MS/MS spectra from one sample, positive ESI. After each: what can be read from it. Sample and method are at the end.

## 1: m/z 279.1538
70.065	6	C4H8N+
81.032	10	C5H5O+
82.064	5	C5H8N+
84.081	100	C5H10N+
86.095	6	C5H12N+
96.045	15	C5H6NO+
98.096	10	C6H12N+
110.057	5
115.084	7	C5H11N2O+
116.068	28	C5H10NO2+
128.070	45	C6H10NO2+
128.105	6	C7H14NO+
130.046	6
130.084	53	C6H12NO2+
133.096	12	C5H13N2O2+
136.075	7	C8H10NO+
140.106	8	C8H14NO+
142.084	5	C7H12NO2+
146.078	4
147.110	8	C6H15N2O2+
158.116	8	C8H16NO2+
164.108	11
180.102	14	C10H14NO2+ (CH9NO4 lost)
182.116	21	C10H16NO2+ (CH7NO4 lost)
198.113	10	C10H16NO3+ (CH7NO3 lost)
200.126	75	C10H18NO3+ (CH5NO3 lost)
201.131	11
208.098	7
216.121	12	C10H18NO4+ (CH5NO2 lost)
218.135	13	C10H20NO4+ (CH3NO2 lost)
225.121	36	C11H17N2O3+ (3 H2O lost)
226.108	5	C11H16NO4+ (2 H2O + NH3 lost)
243.132	6	C11H19N2O4+ (2 H2O lost)
244.115	7	C11H18NO5+ (H2O + NH3 lost)
C11H23N2O6+; most likely C11H22N2O6 as [M+H]+. No structure assigned. Likely class: Carboxylic acids and derivatives. Estimated probability 0.87. tR 13 s.
Possible structures for C11H22N2O6 [M+H]+ (probability): NC(CCCCNCC(=O)C(O)C(O)CO)C(=O)O: 0.25; NC(CCCCNCC1(O)OCC(O)C1O)C(=O)O: 0.07; something else: 0.68

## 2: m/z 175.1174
70.065	100	C4H8N+
71.049	6	C4H7O+
71.069	5
84.080	18	C5H10N+ (CH5N3O2 lost)
112.085	8	C5H10N3+ (CH5NO2 lost)
113.069	14	C5H9N2O+ (CH6N2O lost)
116.071	15	C5H10NO2+ (piece *CCCC(N)C(=O)O)
130.096	16	C5H12N3O+ (CH3NO lost)
159.075	6
[M+H]+ of C6H14N4O2, probably Arginine, NC(N)=NCCCC(N)C(=O)O. Likely class: Carboxylic acids and derivatives. Estimated probability 0.83. tR 13 s.
Possible structures for C6H14N4O2 [M+H]+ (probability): Arginine, NC(N)=NCCCC(N)C(=O)O: 0.83; something else: 0.17

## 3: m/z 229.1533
70.065	17	C4H8N+
96.080	5	C6H10N+
112.049	9
114.054	9	C5H8NO2+
114.090	4	C6H12NO+
124.074	5	C7H10NO+
142.085	100	C7H12NO2+ (C4H9NO lost)
143.088	6
229.153	90	C11H21N2O3+ precursor
Tentatively Tmap, CC(C(=O)N1CCCC1C(=O)[O-])[N+](C)(C)C (C11H21N2O3, [M]+). Estimated probability 0.68. tR 14 s.
Possible structures (probability): Tmap, CC(C(=O)N1CCCC1C(=O)[O-])[N+](C)(C)C as [M]+: 0.68; C[N+](C)(C)CCC(=O)N1CCCC1C(=O)O as [M]+ (in silico): 0.03; something else: 0.29

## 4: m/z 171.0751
81.044	5	C4H5N2+ (C3H6O3 lost)
95.059	65	C5H7N2+ (C2H4O3 lost)
96.067	100
97.075	26	C5H9N2+ (C2H2O3 lost)
125.069	67	C6H9N2O+ (CH2O2 lost)
153.065	5	C7H9N2O2+ (H2O lost)
171.075	34	C7H11N2O3+ precursor
Tentatively 1-methyl-5-imidazolelactic acid, Cn1cncc1CC(O)C(=O)O (C7H10N2O3, [M+H]+). Likely class: Azoles. Estimated probability 0.63. tR 14 s.
Possible structures for C7H10N2O3 [M+H]+ (probability): 1-methyl-5-imidazolelactic acid, Cn1cncc1CC(O)C(=O)O: 0.63; 2-hydroxy-3-(1-methylimidazol-4-yl)propanoic acid, Cn1cnc(CC(O)C(=O)O)c1: 0.07; something else: 0.30

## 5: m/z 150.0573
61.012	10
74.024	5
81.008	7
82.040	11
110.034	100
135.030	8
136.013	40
Ion formula probably C5H12NO2S+. Some main peaks are unassigned, so the spectrum may be mixed. tR 19 s.

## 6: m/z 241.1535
70.065	4	C4H8N+
84.081	17	C5H10N+
85.064	4	C5H9O+
91.055	4
109.035	6
110.021	3
110.072	6
119.028	3
119.048	6	C8H7O+
123.045	5
126.065	30
127.050	9	C5H7N2O2+
128.106	4	C7H14NO+
129.100	4
136.074	13	C8H10NO+
144.104	5
147.044	3
152.069	7	C8H10NO2+ (C4H11NO lost)
154.089	3
196.096	13	C10H14NO3+ (C2H7N lost)
241.153	100	C12H21N2O3+ precursor
Ion formula C12H21N2O3+; adduct and structure open. Likely class: Carboxylic acids and derivatives. This scan alone may not settle the call. Estimated probability 0.95. tR 26 s.

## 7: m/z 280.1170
91.053	10	C7H7+
116.068	6	C5H10NO2+
119.047	17	C8H7O+
120.051	6
120.080	14	C8H10N+
123.076	6
130.065	5	C9H8N+
136.075	100	C8H10NO+
137.078	11
162.090	4	C10H12NO+
234.112	14	C13H16NO3+ (CH2O2 lost)
C14H18NO5+; most likely C14H17NO5 as [M+H]+. No structure assigned. Likely class: Carboxylic acids and derivatives. Estimated probability 0.76. tR 34 s.
Possible structures for C14H17NO5 [M+H]+ (probability): CC(=O)CCC(=O)NC(Cc1ccc(O)cc1)C(=O)O (in silico): 0.04; CC(C)C(=O)C(=O)NC(Cc1ccc(O)cc1)C(=O)O (in silico): 0.04; CCCC(=O)C(=O)NC(Cc1ccc(O)cc1)C(=O)O (in silico): 0.03; something else: 0.89

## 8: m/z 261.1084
109.049	4	C4H5N4+
134.045	37	C5H4N5+
135.029	12	C5H3N4O+
151.071	100
152.056	40	C5H6N5O+
261.108	5	C11H13N6O2+ precursor
C11H13N6O2+; most likely C11H12N6O2 as [M+H]+. No structure assigned. Estimated probability 0.78. tR 46 s.
Possible structures for C11H12N6O2 [M+H]+ (probability): Nc1nc(N)c2ncn(C3C=CC(C(=O)O)C3)c2n1 (in silico): 0.19; something else: 0.81

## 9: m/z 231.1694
69.069	5	C5H9+
70.065	8	C4H8N+
72.081	70	C4H10N+
84.080	6	C5H10N+
86.096	80	C5H12N+
91.053	7	C7H7+
95.085	5	C7H11+
116.070	13	C5H10NO2+
132.105	6
155.084	4
166.122	36	C10H16NO+ (CH7NO2 lost)
167.123	6
171.089	5
172.094	4	C8H14NO3+ (C3H9N lost)
184.132	100	C10H18NO2+ (CH5NO lost)
185.058	4
185.135	17
186.114	14
187.120	8
211.077	4
213.053	6
215.114	8
229.081	8
C11H23N2O3+; most likely C11H22N2O3 as [M+H]+. No structure assigned. Likely class: Carboxylic acids and derivatives. This scan alone may not settle the call. Estimated probability 0.75. tR 48 s.

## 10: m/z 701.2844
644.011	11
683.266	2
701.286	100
Ion formula probably C27H50NaO19+. This ion alone may not settle the call. tR 57 s.

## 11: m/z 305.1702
134.044	6	C5H4N5+
150.065	17	C7H8N3O+
174.075	17	C8H8N5+
175.081	6
176.092	18	C8H10N5+
177.096	4
189.089	4
191.103	100	C8H11N6+
192.105	13
305.170	24	C14H21N6O2+ precursor
Ion formula probably C14H21N6O2+. Estimated probability 0.65. tR 61 s.
Possible structures for C14H20N6O2 [M+H]+ (probability): Nc1nc(NC2CC2)c2ncn(C3CC(O)C(CO)C3)c2n1: 0.10; Nc1nc(NC2CC2)c2ncn(C3CC(CO)CC3O)c2n1: 0.04; something else: 0.86

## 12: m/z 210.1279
70.064	13	C4H8N+
109.044	19	C7H6F+
121.048	8
123.060	10	C8H8F+ (C4H9NO lost)
133.044	3	C9H6F+ (C3H11NO lost)
135.060	22	C9H8F+ (C3H9NO lost)
149.072	5
150.068	4
161.074	5	C11H10F+ (CH7NO lost)
163.091	30	C11H12F+ (CH5NO lost)
164.093	5
192.118	5	C12H15FN+ (H2O lost)
210.127	100	C12H17FNO+ precursor
Tentatively [(3S,4R)-4-(4-fluorophenyl)piperidin-3-yl]methanol, OCC1CNCCC1c1ccc(F)cc1 (C12H16FNO, [M+H]+). Estimated probability 0.55. tR 110 s.
Possible structures for C12H16FNO [M+H]+ (probability): [(3S,4R)-4-(4-fluorophenyl)piperidin-3-yl]methanol, OCC1CNCCC1c1ccc(F)cc1: 0.55; something else: 0.45

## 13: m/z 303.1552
134.045	6	C5H4N5+
151.072	62
152.073	4
189.087	100	C8H9N6+
190.089	9
207.098	9	C8H11N6O+ (C6H8O lost)
247.129	10	C11H15N6O+ (C3H4O lost)
C14H19N6O2+; most likely C14H18N6O2 as [M+H]+. No structure assigned. Likely class: Nucleoside and nucleotide analogues. Estimated probability 0.80. tR 123 s.

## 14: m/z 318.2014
134.045	6	C4H8NO4+
151.071	43	C4H11N2O4+
152.071	5
159.114	5	C12H15+
173.129	13	C8H17N2O2+
189.087	100	C7H13N2O4+
190.090	13
261.109	14
C14H28N3O5+; most likely C14H27N3O5 as [M+H]+. No structure assigned. This scan alone may not settle the call. Estimated probability 0.90. tR 129 s.

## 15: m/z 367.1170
191.103	100
192.106	10
269.150	5	C14H17N6+ (H2O4S lost)
287.159	25	C14H19N6O+ (SO3 lost)
C14H19N6O4S+; most likely C14H18N6O4S as [M+H]+. No structure assigned. Estimated probability 0.85. tR 140 s.
Possible structures for C14H18N6O4S [M+H]+ (probability): Nc1nc(NC2CC2)c2ncn(C3C=CC(COS(=O)(=O)O)C3)c2n1 (in silico): 0.20; something else: 0.80

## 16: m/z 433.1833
175.072	14
191.103	100
192.105	8
203.103	26
215.103	6
233.114	35	C14H17O3+
234.118	4
245.110	5
257.112	9
269.114	19	C17H17O3+
270.112	5
287.124	27	C17H19O4+
288.123	5
301.140	74	C18H21O4+
302.142	14
305.135	21	C17H21O5+
313.141	5	C19H21O4+
323.147	8	C17H23O6+
343.151	16	C20H23O5+ (C3H6O3 lost)
373.165	4	C21H25O6+ (C2H4O2 lost)
397.162	17	C23H25O6+ (2 H2O lost)
398.163	7
415.172	22	C23H27O7+ (H2O lost)
416.175	6
433.182	39	C23H29O8+ precursor
Ion formula probably C23H29O8+. This ion alone may not settle the call. Estimated probability 0.61. tR 151 s.

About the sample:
Organism: Homo sapiens
MS platform: maXis
Preparation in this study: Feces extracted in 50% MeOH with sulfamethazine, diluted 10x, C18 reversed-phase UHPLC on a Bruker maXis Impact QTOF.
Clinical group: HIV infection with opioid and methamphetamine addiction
Extract: 50% methanol
Treatment: no buffer
Material: feces
Method: C18 RP-UHPLC, Bruker maXis Impact
Data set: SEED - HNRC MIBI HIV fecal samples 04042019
Tags: CMI, SEED, HIV, fecal, Human
Accession: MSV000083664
